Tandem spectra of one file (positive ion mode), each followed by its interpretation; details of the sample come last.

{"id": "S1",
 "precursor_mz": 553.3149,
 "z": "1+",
 "ms2": [[60.0813, 22, "C3H10N+"], [83.0857, 5, "C6H11+"], [85.0286, 100, "C4H5O2+"], [86.0967, 9, "C5H12N+"], [93.0699, 5, "C7H9+"], [95.0857, 6, "C7H11+"], [97.1013, 6, "C7H13+"], [109.1010, 5, "C8H13+"], [120.0811, 10, "C8H10N+"], [121.1012, 9, "C9H13+"], [126.0221, 83, "C2H8NO3S+"], [133.1016, 5, "C10H13+"], [144.1021, 23, "C7H14NO2+"], [145.0496, 8, "C6H9O4+"], [162.1125, 7, "C7H16NO3+"], [189.1641, 5, "C14H21+"], [203.1798, 6, "C15H23+"], [249.1851, 7, "C16H25O2+"], [350.2000, 9, "C16H32NO5S+"], [427.3175, 9, "C23H43N2O5+ (loss of C2H6O4S)"], [428.3011, 46, "C23H42NO6+ (loss of C2H7NO3S)"], [553.3159, 79, "precursor"]]}
Result: Ion formula probably C25H49N2O9S+. Confidence 0.56. It comes off at 3.8 min.
Ranked candidates for C25H48N2O9S [M+H]+: C[N+](C)(C)CC(CC(=O)[O-])OC(=O)CC(O)CCCCCCCCCCCCC(=O)NCCS(=O)(=O)O (in silico): 12% | not listed: 88%

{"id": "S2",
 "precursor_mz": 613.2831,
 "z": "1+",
 "ms2": [[107.0858, 5, "C8H11+"], [126.0221, 45, "C2H8NO3S+"], [159.1170, 5, "C12H15+"], [199.1482, 7, "C15H19+"], [202.0842, 13], [208.0639, 14, "C7H14NO4S+"], [209.1328, 16], [213.1639, 9, "C16H21+"], [227.1436, 16, "C16H19O+"], [227.1787, 8, "C17H23+"], [313.1518, 8], [319.2419, 24], [321.1576, 8], [337.2527, 49], [338.2577, 6], [365.1476, 41], [462.2678, 100, "C22H40NO9+ (loss of C4H9NOS2)"], [463.2709, 16], [480.2784, 31, "C22H42NO10+ (loss of C4H7NS2)"], [481.2806, 6], [498.2883, 15], [516.3008, 5, "C26H46NO7S+ (loss of H3NO3S)"]]}
Result: [M+NH4]+ of C26H45NO10S2; a weak lead is 3-Sulfocholyltaurine, CC(CCC(=O)NCCS(=O)(=O)O)C1CCC2C3C(O)CC4CC(OS(=O)(=O)O)CCC4(C)C3CC(O)C12C or something close to it. Likely class: Steroids and steroid derivatives. This scan alone may not settle the call. Confidence 0.52. It comes off at 3.9 min.
Ranked candidates for C26H45NO10S2 [M+NH4]+: 3-Sulfocholyltaurine, CC(CCC(=O)NCCS(=O)(=O)O)C1CCC2C3C(O)CC4CC(OS(=O)(=O)O)CCC4(C)C3CC(O)C12C: 25% | CC(CCC(=O)NCCS(=O)(=O)O)C1CCC2C3C(OS(=O)(=O)O)CC4CC(O)CCC4(C)C3CC(O)C12C: 12% | CC(CCC(=O)NCCS(=O)(=O)O)C1CCC2C3C(O)CC4CC(O)CCC4(C)C3CC(OS(=O)(=O)O)C12C (in silico): 3% | not listed: 60%

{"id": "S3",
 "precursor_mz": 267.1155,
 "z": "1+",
 "ms2": [[72.0447, 20, "C3H6NO+ (loss of C10H13NOS)"], [78.0374, 12, "C2H8NS+ (loss of C11H11NO2)"], [91.0543, 59, "C7H7+ (loss of C6H12N2O2S)"], [102.0374, 12, "C4H8NS+ (loss of C9H11NO2)"], [114.0370, 7, "C5H8NS+ (loss of C8H11NO2)"], [120.0478, 12, "C4H10NOS+ (loss of C9H9NO)"], [120.0809, 24, "C8H10N+ (loss of C5H9NO2S)"], [131.0638, 13, "C5H11N2S+ (loss of C8H8O2)"], [132.0479, 15, "C5H10NOS+ (loss of C8H9NO)"], [136.0760, 2], [148.0758, 15, "C9H10NO+ (loss of C4H9NOS)"], [149.0745, 55, "C5H13N2OS+ (loss of C8H6O)"], [162.0914, 4, "C10H12NO+ (loss of C3H7NOS)"], [179.0522, 2], [190.0864, 100, "C11H12NO2+ (loss of C2H7NS)"], [191.0898, 5], [196.0791, 4, "C10H14NOS+ (loss of C3H5NO)"], [267.1159, 30, "precursor"]]}
Result: [M+H]+ of C13H18N2O2S; best candidate, uncertain: 3-[(2-phenylacetyl)amino]-N-(2-sulfanylethyl)propanamide, O=C(CCNC(=O)Cc1ccccc1)NCCS. Confidence 0.65. It comes off at 3.9 min.
Ranked candidates for C13H18N2O2S [M+H]+: 3-[(2-phenylacetyl)amino]-N-(2-sulfanylethyl)propanamide, O=C(CCNC(=O)Cc1ccccc1)NCCS: 65% | not listed: 35%

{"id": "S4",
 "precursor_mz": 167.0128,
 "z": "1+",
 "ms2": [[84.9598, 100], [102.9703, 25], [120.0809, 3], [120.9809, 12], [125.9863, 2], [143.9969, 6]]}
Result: Reads as inorganic or metal-containing ion. Confidence 0.80. It comes off at 3.9 min.

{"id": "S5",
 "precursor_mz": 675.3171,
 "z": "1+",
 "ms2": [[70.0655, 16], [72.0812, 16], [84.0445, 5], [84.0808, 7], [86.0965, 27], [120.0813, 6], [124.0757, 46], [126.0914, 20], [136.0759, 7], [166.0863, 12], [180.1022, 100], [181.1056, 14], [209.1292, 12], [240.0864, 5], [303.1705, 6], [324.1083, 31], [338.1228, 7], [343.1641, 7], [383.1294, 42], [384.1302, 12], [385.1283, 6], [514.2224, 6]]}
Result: By mass alone: 136.0759 C8H10NO+, 126.0914 C7H12NO+, 124.0757 C7H10NO+, 120.0813 C8H10N+, 86.0965 C5H12N+, 84.0808 C5H10N+, 72.0812 C4H10N+, 70.0655 C4H8N+. Often a marker: 86.0965 (leucine or isoleucine immonium), 70.0655 (proline immonium); isomers are possible. Formula: undetermined. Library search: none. It comes off at 3.9 min.

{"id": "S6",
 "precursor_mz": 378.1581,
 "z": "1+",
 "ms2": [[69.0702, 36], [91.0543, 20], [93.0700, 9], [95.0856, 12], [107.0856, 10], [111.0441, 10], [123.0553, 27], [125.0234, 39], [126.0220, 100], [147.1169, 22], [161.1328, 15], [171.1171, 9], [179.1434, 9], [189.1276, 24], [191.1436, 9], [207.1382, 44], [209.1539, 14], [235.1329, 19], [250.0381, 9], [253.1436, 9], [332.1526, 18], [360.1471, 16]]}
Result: Losses from the precursor: H2O to 360.1471, CH2O2 to 332.1526. Tentative formulas, best first: C16H28NO7S+, score 0.63; C19H25ClN3O3+, score 0.23; C18H25N3O4P+, score 0.11. Top candidate: [M+H]+ of C16H27NO7S. Under C16H28NO7S+: assigned ions: 360.1471 C16H26NO6S+, 332.1526 C15H26NO5S+, 253.1436 C14H21O4+, 250.0381 C8H12NO6S+, 235.1329 C14H19O3+, 209.1539 C13H21O2+, 207.1382 C13H19O2+, 191.1436 C13H19O+, 189.1276 C13H17O+, 179.1434 C12H19O+, 171.1171 C13H15+, 161.1328 C12H17+, 147.1169 C11H15+, 126.0220 C2H8NO3S+, 125.0234 C6H5O3+, 111.0441 C6H7O2+, 107.0856 C8H11+, 95.0856 C7H11+, 93.0700 C7H9+, 91.0543 C7H7+, 69.0702 C5H9+. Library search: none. It comes off at 3.9 min.

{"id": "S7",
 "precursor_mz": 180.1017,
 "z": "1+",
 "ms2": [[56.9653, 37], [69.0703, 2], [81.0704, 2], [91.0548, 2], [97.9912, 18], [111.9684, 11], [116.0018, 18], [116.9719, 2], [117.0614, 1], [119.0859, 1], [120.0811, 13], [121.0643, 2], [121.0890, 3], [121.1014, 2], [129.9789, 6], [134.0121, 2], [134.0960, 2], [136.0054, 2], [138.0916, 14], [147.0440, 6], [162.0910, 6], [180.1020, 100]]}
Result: Ion formula C10H14NO2+; adduct and structure open. It comes off at 3.9 min.

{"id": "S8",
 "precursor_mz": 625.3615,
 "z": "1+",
 "ms2": [[70.0655, 41, "C4H8N+"], [83.0856, 10, "C6H11+"], [86.0966, 34, "C5H12N+"], [110.0714, 40, "C5H8N3+"], [116.0707, 24, "C5H10NO2+"], [120.0809, 43, "C8H10N+"], [164.0713, 10, "C9H10NO2+"], [166.0865, 17, "C9H12NO2+"], [180.1024, 17, "C10H14NO2+"], [245.1282, 12, "C14H17N2O2+"], [299.1395, 9, "C17H19N2O3+"], [300.1421, 13, "C12H20N4O5+•"], [301.1544, 47, "C17H21N2O3+"], [343.1664, 36, "C19H23N2O4+"], [344.1733, 100, "C19H24N2O4+•"], [345.1766, 12], [377.1696, 10, "C19H25N2O6+"], [467.2373, 33], [468.2488, 96, "C26H34N3O5+ (loss of C8H15NO2)"], [469.2534, 16], [592.3245, 9], [593.3336, 44, "C33H45N4O6+ (loss of CH4O)"]]}
Result: Ion C34H49N4O7+, likely [M+H]+ of C34H48N4O7; structure open. Likely class: Tetrapyrroles and derivatives. Confidence 0.88. It comes off at 3.9 min.

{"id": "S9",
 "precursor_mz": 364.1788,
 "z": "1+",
 "ms2": [[57.0703, 15, "C4H9+"], [81.0700, 24, "C6H9+"], [91.0541, 21, "C7H7+"], [93.0700, 23, "C7H9+"], [95.0855, 22, "C7H11+"], [107.0856, 18, "C8H11+"], [119.0857, 30, "C9H11+"], [121.1012, 19, "C9H13+"], [126.0220, 100, "C2H8NO3S+"], [149.0741, 25], [156.1022, 69, "C8H14NO2+"], [159.1169, 17, "C12H15+"], [175.1482, 31, "C13H19+ (loss of C3H11NO6S)"], [185.1327, 26, "C14H17+ (loss of C2H13NO6S)"], [203.1432, 32, "C14H19O+ (loss of C2H11NO5S)"], [221.1539, 51, "C14H21O2+ (loss of C2H9NO4S)"], [233.1323, 43], [253.1949, 19], [327.2309, 25], [328.1571, 17, "C16H26NO4S+ (loss of 2 H2O)"], [345.1854, 20], [346.1672, 28, "C16H28NO5S+ (loss of H2O)"]]}
Result: A weak lead: FA 14:2;O2 amide of taurine, C16H29NO6S, [M+H]+. Confidence 0.65. It comes off at 3.9 min.

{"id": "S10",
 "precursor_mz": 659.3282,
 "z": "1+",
 "ms2": [[72.0811, 46, "C4H10N+"], [86.0965, 22, "C5H12N+"], [124.0759, 32, "C7H10NO+"], [135.1168, 22, "C10H15+"], [148.0761, 26, "C9H10NO+"], [164.0703, 26, "C9H10NO2+"], [166.0864, 45, "C9H12NO2+"], [180.1022, 30, "C10H14NO2+"], [182.0809, 28, "C9H12NO3+"], [184.0967, 27, "C9H14NO3+"], [193.1338, 58, "C11H17N2O+"], [218.0817, 20, "C12H12NO3+"], [236.0921, 100, "C12H14NO4+"], [280.0814, 82, "C13H14NO6+"], [289.1532, 24], [301.1552, 45, "C17H21N2O3+"], [303.1700, 42, "C17H23N2O3+"], [333.1446, 54, "C17H21N2O5+"], [433.1970, 20, "C22H29N2O7+"], [456.2134, 32, "C24H30N3O6+"], [516.2328, 29, "C26H34N3O8+ (loss of C7H13NO2)"], [534.2449, 22, "C26H36N3O9+ (loss of C7H11NO)"]]}
Result: Ion formula probably C33H47N4O10+. Confidence 0.50. It comes off at 4.0 min.

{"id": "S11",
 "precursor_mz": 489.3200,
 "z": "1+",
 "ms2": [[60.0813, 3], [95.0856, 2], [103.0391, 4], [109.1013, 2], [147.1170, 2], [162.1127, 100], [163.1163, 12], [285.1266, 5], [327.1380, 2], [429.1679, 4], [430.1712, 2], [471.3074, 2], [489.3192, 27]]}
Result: Ion C27H46NaO6+, likely [M+Na]+ of C27H46O6; structure open. Some main peaks are unassigned, so the spectrum may be mixed. It comes off at 4.0 min.

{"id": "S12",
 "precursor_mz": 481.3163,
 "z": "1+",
 "ms2": [[81.0702, 18, "C6H9+"], [101.0598, 13, "C5H9O2+"], [107.0855, 18, "C8H11+"], [126.0221, 100], [131.0857, 13, "C10H11+"], [145.1016, 14, "C11H13+"], [159.1172, 20, "C12H15+"], [171.1170, 14, "C13H15+"], [185.1325, 13, "C14H17+"], [208.0639, 16], [209.1335, 25, "C16H17+"], [251.1796, 41, "C19H23+"], [269.1896, 33], [287.2010, 22, "C19H27O2+ (loss of C8H18O5)"], [319.2417, 18, "C24H31+ (loss of C3H14O7)"], [337.2511, 24, "C24H33O+ (loss of C3H12O6)"], [338.2563, 16], [359.1618, 18], [409.2748, 30, "C27H37O3+ (loss of H8O4)"], [427.2823, 18], [462.2652, 27], [481.3117, 24, "precursor"]]}
Result: Ion formula probably C27H45O7+. This ion alone may not settle the call. Confidence 0.54. It comes off at 4.0 min.

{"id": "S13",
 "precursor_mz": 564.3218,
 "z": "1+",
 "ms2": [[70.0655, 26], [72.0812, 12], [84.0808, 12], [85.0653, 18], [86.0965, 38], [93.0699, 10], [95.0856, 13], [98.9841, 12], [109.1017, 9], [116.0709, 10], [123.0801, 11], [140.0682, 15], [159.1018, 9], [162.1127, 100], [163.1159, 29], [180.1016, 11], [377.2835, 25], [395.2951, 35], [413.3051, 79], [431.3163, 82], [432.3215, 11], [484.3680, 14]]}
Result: Ion formula probably C27H50NO9S+. It comes off at 4.0 min.

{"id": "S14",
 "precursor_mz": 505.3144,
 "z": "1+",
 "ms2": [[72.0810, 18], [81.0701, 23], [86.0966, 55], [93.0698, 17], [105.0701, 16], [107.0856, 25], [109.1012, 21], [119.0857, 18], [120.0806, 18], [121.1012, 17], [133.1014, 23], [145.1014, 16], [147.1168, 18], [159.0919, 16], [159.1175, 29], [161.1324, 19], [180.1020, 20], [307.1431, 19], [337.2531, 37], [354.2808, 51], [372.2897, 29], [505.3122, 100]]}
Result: By mass alone: 161.1324 C12H17+, 159.1175 C12H15+, 159.0919 C10H11N2+, 147.1168 C11H15+, 145.1014 C11H13+, 133.1014 C10H13+, 121.1012 C9H13+, 120.0806 C8H10N+, 119.0857 C9H11+, 109.1012 C8H13+, 107.0856 C8H11+, 105.0701 C8H9+, 93.0698 C7H9+, 86.0966 C5H12N+, 81.0701 C6H9+, 72.0810 C4H10N+. Often a marker: 159.0919 (tryptophan immonium), 120.0806 (phenylalanine immonium), 86.0966 (leucine or isoleucine immonium); isomers are possible. Tentative formulas, best first: C25H41N6O5+, score 0.11. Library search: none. It comes off at 4.0 min.

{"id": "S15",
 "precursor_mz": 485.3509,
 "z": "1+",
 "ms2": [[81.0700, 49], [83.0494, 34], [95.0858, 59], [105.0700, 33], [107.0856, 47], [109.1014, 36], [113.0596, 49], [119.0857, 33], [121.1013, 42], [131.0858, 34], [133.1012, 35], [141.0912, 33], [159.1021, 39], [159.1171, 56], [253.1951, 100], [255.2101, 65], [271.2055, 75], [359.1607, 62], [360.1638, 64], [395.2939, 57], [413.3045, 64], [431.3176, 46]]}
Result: By mass alone: 159.1171 C12H15+, 159.1021 C8H15O3+, 141.0912 C8H13O2+, 133.1012 C10H13+, 131.0858 C10H11+, 121.1013 C9H13+, 119.0857 C9H11+, 109.1014 C8H13+, 107.0856 C8H11+, 105.0700 C8H9+, 95.0858 C7H11+, 83.0494 C5H7O+, 81.0700 C6H9+. Formula: undetermined. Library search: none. It comes off at 4.0 min.

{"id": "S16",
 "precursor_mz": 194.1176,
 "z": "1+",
 "ms2": [[58.0656, 13, "C3H8N+ (loss of C8H8O2)"], [89.0598, 3], [93.0698, 1], [107.0490, 1], [133.1007, 1], [135.0442, 51, "C8H7O2+ (loss of C3H9N)"], [194.1178, 100, "precursor"]]}
Result: [M]+ of C11H16NO2; best candidate, uncertain: (4-carboxyphenyl)methyl-trimethylazanium, C[N+](C)(C)Cc1ccc(C(=O)O)cc1. Confidence 0.56. It comes off at 4.0 min.
Ranked candidates for C11H16NO2 [M]+: (4-carboxyphenyl)methyl-trimethylazanium, C[N+](C)(C)Cc1ccc(C(=O)O)cc1: 56% | (3-carboxyphenyl)methyl-trimethylazanium, C[N+](C)(C)Cc1cccc(C(=O)O)c1: 6% | not listed: 38%

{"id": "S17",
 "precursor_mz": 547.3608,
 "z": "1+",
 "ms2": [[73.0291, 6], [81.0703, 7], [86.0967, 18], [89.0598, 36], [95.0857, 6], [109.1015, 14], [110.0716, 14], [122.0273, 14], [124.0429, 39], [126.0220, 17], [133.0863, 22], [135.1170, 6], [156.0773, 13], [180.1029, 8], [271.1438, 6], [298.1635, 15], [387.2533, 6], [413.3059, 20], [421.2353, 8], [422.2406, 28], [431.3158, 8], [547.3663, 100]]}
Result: By mass alone: 135.1170 C10H15+, 133.0863 C6H13O3+, 109.1015 C8H13+, 95.0857 C7H11+, 89.0598 C4H9O2+, 86.0967 C5H12N+, 81.0703 C6H9+, 73.0291 C3H5O2+. Often a marker: 133.0863 (polyethylene glycol unit), 89.0598 (polyethylene glycol unit), 86.0967 (leucine or isoleucine immonium); isomers are possible. Formula: undetermined. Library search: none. It comes off at 4.0 min.

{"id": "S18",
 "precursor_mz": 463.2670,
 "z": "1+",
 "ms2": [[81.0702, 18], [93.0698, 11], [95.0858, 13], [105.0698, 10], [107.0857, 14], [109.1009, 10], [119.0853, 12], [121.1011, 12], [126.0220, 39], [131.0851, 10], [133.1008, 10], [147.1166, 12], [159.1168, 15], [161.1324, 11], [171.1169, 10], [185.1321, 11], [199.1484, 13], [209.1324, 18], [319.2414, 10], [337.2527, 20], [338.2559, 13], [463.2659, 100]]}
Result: By mass alone: 171.1169 C13H15+, 161.1324 C12H17+, 159.1168 C12H15+, 147.1166 C11H15+, 133.1008 C10H13+, 131.0851 C10H11+, 121.1011 C9H13+, 119.0853 C9H11+, 109.1009 C8H13+, 107.0857 C8H11+, 105.0698 C8H9+, 95.0858 C7H11+, 93.0698 C7H9+, 81.0702 C6H9+. Formula: undetermined. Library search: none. It comes off at 4.0 min.

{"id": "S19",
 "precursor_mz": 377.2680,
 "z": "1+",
 "ms2": [[67.0546, 32, "C5H7+"], [69.0703, 40, "C5H9+"], [81.0701, 58, "C6H9+"], [93.0699, 45, "C7H9+"], [95.0855, 57, "C7H11+"], [107.0857, 39, "C8H11+"], [109.1014, 37, "C8H13+"], [110.0714, 46], [119.0856, 33, "C9H11+"], [123.0555, 80], [125.0235, 41, "C6H5O3+"], [126.0220, 100], [131.0856, 36, "C10H11+"], [133.1015, 29, "C10H13+"], [145.1013, 31, "C11H13+"], [147.1171, 37, "C11H15+"], [161.1328, 32, "C12H17+"], [173.1331, 32, "C13H17+"], [207.1378, 47, "C13H19O2+ (loss of C10H18O2)"], [332.2317, 46], [341.2480, 87, "C23H33O2+ (loss of 2 H2O)"], [359.2589, 32, "C23H35O3+ (loss of H2O)"]]}
Result: Ion formula probably C23H37O4+. Confidence 0.64. It comes off at 4.0 min.
Ranked candidates for C23H38O5 [M+H-H2O]+: Butaprost (free acid), CCCC1(C(O)CC=CC2C(O)CC(=O)C2CCCCCCC(=O)O)CCC1: 7% | CCCCC1(C(O)C=CC2C(O)CC(=O)C2CCCCCCC(=O)O)CCC1: 3% | not listed: 90%

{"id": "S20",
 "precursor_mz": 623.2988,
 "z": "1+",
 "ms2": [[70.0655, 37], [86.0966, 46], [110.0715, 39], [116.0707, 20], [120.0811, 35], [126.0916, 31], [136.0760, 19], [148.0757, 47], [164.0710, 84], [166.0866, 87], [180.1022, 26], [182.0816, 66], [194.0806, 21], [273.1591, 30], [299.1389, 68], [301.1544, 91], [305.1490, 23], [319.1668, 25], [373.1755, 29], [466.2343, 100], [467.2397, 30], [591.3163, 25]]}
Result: By mass alone: 136.0760 C8H10NO+, 126.0916 C7H12NO+, 120.0811 C8H10N+, 116.0707 C5H10NO2+, 86.0966 C5H12N+, 70.0655 C4H8N+. Often a marker: 136.0760 (tyrosine immonium), 120.0811 (phenylalanine immonium), 86.0966 (leucine or isoleucine immonium); isomers are possible. Formula: undetermined. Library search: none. It comes off at 4.0 min.

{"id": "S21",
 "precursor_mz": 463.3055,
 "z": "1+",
 "ms2": [[81.0700, 32, "C6H9+"], [93.0698, 31, "C7H9+"], [95.0855, 46, "C7H11+"], [105.0699, 28, "C8H9+"], [107.0856, 24, "C8H11+"], [109.1012, 26, "C8H13+"], [121.1011, 22, "C9H13+"], [126.0221, 100], [131.0857, 21, "C10H11+"], [133.1015, 25, "C10H13+"], [145.1015, 33, "C11H13+"], [147.1174, 30, "C11H15+"], [157.1013, 23, "C12H13+"], [159.1168, 52, "C12H15+"], [161.1327, 20, "C12H17+"], [185.1326, 26, "C14H17+"], [199.1485, 26, "C15H19+"], [209.1330, 27, "C16H17+"], [269.1898, 22, "C19H25O+ (loss of C8H18O5)"], [319.2422, 29, "C24H31+ (loss of C3H12O6)"], [337.2516, 40, "C24H33O+ (loss of C3H10O5)"], [338.2568, 23]]}
Result: Ion formula probably C27H43O6+. This ion alone may not settle the call. Confidence 0.90. It comes off at 4.0 min.

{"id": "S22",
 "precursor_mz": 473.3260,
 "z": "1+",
 "ms2": [[81.0702, 32, "C6H9+"], [93.0699, 18, "C7H9+"], [95.0854, 29, "C7H11+"], [105.0701, 20, "C8H9+"], [107.0858, 27, "C8H11+"], [109.1014, 21, "C8H13+"], [110.0715, 38], [119.0858, 22, "C9H11+"], [121.1015, 30, "C9H13+"], [131.0855, 16, "C10H11+"], [135.1167, 17, "C10H15+"], [145.1013, 18, "C11H13+"], [147.1169, 18, "C11H15+"], [156.0771, 20], [157.1015, 17, "C12H13+"], [159.1170, 26, "C12H15+"], [180.1021, 100], [181.1066, 24], [287.1389, 32], [347.1611, 40], [348.1643, 30], [473.3244, 34, "precursor"]]}
Result: Ion formula probably C29H45O5+. Confidence 0.54. It comes off at 4.0 min.
